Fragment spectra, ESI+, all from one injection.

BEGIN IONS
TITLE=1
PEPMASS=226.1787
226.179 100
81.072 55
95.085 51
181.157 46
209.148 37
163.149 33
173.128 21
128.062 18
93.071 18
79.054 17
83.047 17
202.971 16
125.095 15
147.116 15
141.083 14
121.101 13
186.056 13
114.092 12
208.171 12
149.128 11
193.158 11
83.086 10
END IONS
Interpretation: Best ion formula, uncertain: C13H24NO2+. This spectrum alone may not be enough to confirm it. Observed at 6.3 min.

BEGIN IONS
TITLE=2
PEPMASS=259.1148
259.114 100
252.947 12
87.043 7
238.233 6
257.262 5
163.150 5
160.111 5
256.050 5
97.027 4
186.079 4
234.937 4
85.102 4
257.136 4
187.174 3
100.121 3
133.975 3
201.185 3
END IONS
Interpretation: No formula scored well. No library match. Observed at 6.5 min.

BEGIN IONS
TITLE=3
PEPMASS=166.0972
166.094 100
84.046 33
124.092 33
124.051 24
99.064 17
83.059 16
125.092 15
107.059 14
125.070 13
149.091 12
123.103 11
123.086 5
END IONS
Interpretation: Neutral losses: C3H6 to 124.051. No formula scored well. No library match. Observed at 8.1 min.

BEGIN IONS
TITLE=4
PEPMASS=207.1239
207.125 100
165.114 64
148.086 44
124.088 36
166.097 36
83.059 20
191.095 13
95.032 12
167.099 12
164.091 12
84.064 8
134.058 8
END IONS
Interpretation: Ion formula C10H15N4O+; adduct and structure open. Observed at 8.6 min.

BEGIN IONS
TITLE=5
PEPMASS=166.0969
166.097 100 C8H12N3O+ (precursor)
124.086 69 C6H10N3+ (loss of C2H2O)
148.086 16
85.038 14
83.062 8
84.043 8 C4H6NO+ (loss of C4H6N2)
109.064 7 C7H9O+ (loss of CH3N3)
149.072 6
END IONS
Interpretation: C8H12N3O+; most likely C8H11N3O as [M+H]+. No structure assigned. Observed at 8.7 min.
Possible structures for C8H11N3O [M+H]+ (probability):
CC(=O)Nc1ccc(C)c(N)n1 (in silico) (8%)
CC(=O)Nc1cc(C)cc(N)n1 (in silico) (4%)
CC(=O)Nc1nc(N)ccc1C (in silico) (3%)
not listed (85%)

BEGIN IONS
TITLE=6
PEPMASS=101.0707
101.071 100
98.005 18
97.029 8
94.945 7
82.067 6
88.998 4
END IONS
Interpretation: Best ion formula, uncertain: C4H9N2O+. Observed at 10.1 min.

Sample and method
Acquired on: maXis
Sample: run type: blank
Data set: AMG 500 09202016
